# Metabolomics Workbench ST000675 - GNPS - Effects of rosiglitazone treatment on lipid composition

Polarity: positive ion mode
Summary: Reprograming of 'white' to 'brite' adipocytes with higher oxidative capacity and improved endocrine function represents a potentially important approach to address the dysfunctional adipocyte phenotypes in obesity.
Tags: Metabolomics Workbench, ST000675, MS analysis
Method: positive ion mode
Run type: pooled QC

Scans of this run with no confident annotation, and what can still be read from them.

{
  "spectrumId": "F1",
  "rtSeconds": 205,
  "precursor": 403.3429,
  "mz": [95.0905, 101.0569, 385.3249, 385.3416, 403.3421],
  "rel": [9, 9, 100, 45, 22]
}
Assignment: Composition C23H47O5+; not identified further. This scan alone may not settle the call. Much of the strong signal is not assigned to this ion.

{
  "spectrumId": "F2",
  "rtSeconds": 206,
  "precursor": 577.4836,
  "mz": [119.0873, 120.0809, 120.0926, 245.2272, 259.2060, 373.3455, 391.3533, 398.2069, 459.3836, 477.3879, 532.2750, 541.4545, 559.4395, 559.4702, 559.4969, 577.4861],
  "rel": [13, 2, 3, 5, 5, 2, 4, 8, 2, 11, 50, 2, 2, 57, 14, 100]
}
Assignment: Tentative composition C36H65O5+. Another ion of the same compound would help confirm this.

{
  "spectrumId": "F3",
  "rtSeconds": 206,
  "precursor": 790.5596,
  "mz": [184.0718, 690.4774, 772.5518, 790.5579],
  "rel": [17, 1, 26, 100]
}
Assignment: Tentative composition C42H81NO10P+. Class: Glycerophospholipids. This scan alone may not settle the call. Confidence 0.88.
Fragment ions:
790.5579 = precursor
772.5518 = C42H79NO9P+ (H2O lost)

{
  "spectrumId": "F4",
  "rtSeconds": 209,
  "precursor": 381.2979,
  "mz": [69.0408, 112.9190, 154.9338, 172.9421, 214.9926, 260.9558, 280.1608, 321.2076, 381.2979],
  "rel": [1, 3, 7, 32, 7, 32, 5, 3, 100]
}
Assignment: Tentative composition C21H42NaO4+. Another ion of the same compound would help confirm this.

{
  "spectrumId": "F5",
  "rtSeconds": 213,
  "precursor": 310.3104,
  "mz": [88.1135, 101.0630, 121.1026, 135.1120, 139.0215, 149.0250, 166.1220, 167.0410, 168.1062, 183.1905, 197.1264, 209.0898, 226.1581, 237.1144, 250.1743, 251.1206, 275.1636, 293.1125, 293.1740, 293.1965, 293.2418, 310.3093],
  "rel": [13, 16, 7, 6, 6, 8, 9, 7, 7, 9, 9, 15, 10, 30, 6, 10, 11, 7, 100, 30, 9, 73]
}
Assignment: Tentative composition C20H40NO+. This scan alone may not settle the call.

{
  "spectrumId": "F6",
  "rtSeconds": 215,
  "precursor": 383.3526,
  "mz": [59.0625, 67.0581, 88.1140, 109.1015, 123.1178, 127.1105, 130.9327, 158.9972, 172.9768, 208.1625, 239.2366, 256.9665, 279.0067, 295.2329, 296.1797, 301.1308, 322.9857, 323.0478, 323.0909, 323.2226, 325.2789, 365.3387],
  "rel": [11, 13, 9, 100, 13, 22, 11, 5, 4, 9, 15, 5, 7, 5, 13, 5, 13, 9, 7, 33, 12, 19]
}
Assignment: Fragments with one fitting formula: 123.1178 C9H15+, 109.1015 C8H13+. No confident formula. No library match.

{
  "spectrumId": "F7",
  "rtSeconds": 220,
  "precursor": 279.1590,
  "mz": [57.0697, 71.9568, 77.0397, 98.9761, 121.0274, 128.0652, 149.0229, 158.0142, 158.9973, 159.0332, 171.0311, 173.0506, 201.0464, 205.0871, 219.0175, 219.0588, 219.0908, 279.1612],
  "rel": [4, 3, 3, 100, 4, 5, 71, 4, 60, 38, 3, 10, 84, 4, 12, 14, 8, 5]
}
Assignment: Tentative composition C16H23O4+. Possibly formed in the source. Much of the strong signal is not assigned to this ion.

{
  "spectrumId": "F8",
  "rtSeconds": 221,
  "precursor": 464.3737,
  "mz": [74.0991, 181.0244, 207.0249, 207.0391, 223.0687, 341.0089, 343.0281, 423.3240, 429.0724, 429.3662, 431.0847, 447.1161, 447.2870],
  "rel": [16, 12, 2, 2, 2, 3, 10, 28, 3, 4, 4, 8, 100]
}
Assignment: Likely siloxane background ion. This scan alone may not settle the call. Confidence 0.93.

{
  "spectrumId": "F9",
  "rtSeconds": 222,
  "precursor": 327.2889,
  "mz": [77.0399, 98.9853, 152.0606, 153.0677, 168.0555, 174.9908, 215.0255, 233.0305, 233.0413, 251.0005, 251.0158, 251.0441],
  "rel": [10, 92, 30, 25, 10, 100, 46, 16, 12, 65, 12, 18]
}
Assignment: Tentative composition C20H39O3+. The call may need more than this one scan.

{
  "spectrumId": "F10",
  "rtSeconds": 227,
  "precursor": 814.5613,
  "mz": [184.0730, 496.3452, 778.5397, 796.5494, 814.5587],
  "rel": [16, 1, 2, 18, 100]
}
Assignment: Tentative composition C44H81NO10P+. Class: Glycerophospholipids. Confidence 0.83.
Fragment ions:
814.5587 = precursor
796.5494 = C44H79NO9P+ (H2O lost)
778.5397 = C44H77NO8P+ (2 H2O lost)
184.0730 = C5H15NO4P+

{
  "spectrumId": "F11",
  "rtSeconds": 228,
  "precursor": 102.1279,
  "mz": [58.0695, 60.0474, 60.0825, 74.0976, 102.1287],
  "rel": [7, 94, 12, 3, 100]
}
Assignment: Tentative composition C6H16N+.

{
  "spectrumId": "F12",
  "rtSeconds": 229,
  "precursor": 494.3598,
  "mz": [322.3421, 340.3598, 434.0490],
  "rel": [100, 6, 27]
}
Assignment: Composition C25H53NO6P+; not identified further. This scan alone may not settle the call.

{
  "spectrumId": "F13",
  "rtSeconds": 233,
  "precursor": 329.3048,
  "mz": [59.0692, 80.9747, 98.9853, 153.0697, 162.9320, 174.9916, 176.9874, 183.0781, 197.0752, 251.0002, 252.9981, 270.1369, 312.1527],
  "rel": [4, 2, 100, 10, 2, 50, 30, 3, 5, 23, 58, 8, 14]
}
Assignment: Likely formula C20H40O3 ([M+H]+, ion C20H41O3+). Much of the strong signal is not assigned to this ion.

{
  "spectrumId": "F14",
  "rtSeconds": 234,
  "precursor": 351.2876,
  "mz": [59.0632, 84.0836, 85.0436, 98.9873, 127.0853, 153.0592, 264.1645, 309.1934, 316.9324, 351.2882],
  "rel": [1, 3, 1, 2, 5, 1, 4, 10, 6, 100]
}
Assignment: Tentative composition C20H40NaO3+. Another ion of the same compound would help confirm this.

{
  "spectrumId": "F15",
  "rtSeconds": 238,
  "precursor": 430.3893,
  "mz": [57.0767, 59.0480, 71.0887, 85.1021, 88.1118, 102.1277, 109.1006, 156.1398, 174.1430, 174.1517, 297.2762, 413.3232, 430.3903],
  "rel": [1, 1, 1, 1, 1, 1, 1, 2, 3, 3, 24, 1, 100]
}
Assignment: Composition C25H52NO4+; not identified further. This scan alone may not settle the call.

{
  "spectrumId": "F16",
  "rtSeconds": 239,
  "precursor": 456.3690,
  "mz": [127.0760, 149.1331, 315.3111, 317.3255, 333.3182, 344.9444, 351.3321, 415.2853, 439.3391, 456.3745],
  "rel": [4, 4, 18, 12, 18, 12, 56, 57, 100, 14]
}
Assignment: Tentative composition C26H50NO5+. This scan alone may not settle the call.

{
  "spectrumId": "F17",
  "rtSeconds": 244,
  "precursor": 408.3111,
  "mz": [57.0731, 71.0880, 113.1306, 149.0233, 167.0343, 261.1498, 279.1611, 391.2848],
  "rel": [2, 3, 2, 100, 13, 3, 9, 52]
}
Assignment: Likely formula C24H38O4 ([M+NH4]+, ion C24H42NO4+). Class: Benzene and substituted derivatives. Confidence 0.87.
Structure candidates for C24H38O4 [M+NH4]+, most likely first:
Bis(2-ethylhexyl) terephthalate, CCCCC(CC)COC(=O)c1ccc(C(=O)OCC(CC)CCCC)cc1 (0.30)
bis(2-ethylhexyl) benzene-1,3-dicarboxylate, CCCCC(CC)COC(=O)c1cccc(C(=O)OCC(CC)CCCC)c1 (0.09)
dioctyl benzene-1,4-dicarboxylate, CCCCCCCCOC(=O)c1ccc(C(=O)OCCCCCCCC)cc1 (0.06)
bis(6-methylheptyl) benzene-1,3-dicarboxylate, CC(C)CCCCCOC(=O)c1cccc(C(=O)OCCCCCC(C)C)c1 (0.04)
dioctyl benzene-1,3-dicarboxylate, CCCCCCCCOC(=O)c1cccc(C(=O)OCCCCCCCC)c1 (0.04)
none of these (0.47)
Fragment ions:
391.2848 = C24H39O4+ (NH3 lost)
279.1611 = C16H23O4+
167.0343 = C8H7O4+
149.0233 = C8H5O3+

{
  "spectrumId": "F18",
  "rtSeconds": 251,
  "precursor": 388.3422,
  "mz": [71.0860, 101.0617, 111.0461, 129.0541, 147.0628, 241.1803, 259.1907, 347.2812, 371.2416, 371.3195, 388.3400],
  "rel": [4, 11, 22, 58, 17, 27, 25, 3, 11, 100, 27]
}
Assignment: Tentative composition C22H46NO4+. Another ion of the same compound would help confirm this.

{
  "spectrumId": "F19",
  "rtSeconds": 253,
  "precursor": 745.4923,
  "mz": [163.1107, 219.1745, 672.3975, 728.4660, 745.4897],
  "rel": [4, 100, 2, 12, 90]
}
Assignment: Tentatively CC(C)(C)c1cc(Cn2c(=O)n(Cc3cc(C(C)(C)C)c(O)c(C(C)(C)C)c3)c(=O)n(Cc3cc(C(C)(C)C)c(O)c(C(C)(C)C)c3)c2=O)ccc1O (C44H61N3O6, [M+NH4]+). Class: Benzene and substituted derivatives. Confidence 0.67.
Structure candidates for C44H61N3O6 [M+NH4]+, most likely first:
CC(C)(C)c1cc(Cn2c(=O)n(Cc3cc(C(C)(C)C)c(O)c(C(C)(C)C)c3)c(=O)n(Cc3cc(C(C)(C)C)c(O)c(C(C)(C)C)c3)c2=O)ccc1O (0.67)
none of these (0.33)
Fragment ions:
745.4897 = precursor
728.4660 = C44H62N3O6+ (NH3 lost)
219.1745 = C15H23O+

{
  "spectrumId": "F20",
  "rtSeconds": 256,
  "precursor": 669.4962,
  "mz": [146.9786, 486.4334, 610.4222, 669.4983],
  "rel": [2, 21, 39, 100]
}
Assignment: Tentatively the lipid SM 30:1;O2 (C35H71N2O6P, [M+Na]+). Confidence 0.54.
Fragment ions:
669.4983 = precursor
610.4222 = C32H62NNaO6P+ (C3H9N lost)

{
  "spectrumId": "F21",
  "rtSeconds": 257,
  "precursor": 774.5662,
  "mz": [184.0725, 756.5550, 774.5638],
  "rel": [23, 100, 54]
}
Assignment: Probably PC 34:2;O, C42H80NO9P, as [M+H]+. Confidence 0.75.
Fragment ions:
774.5638 = precursor
756.5550 = C42H79NO8P+ (H2O lost)
184.0725 = C5H15NO4P+

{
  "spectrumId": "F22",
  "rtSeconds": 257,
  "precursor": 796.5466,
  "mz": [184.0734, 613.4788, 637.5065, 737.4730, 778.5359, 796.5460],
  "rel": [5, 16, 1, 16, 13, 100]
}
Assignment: Tentatively the lipid PC 34:2;O (C42H80NO9P, [M+Na]+). Another ion of the same compound would help confirm this. Confidence 0.70.
Fragment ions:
796.5460 = precursor
778.5359 = C42H78NNaO8P+ (H2O lost)
737.4730 = C39H71NaO9P+ (C3H9N lost)
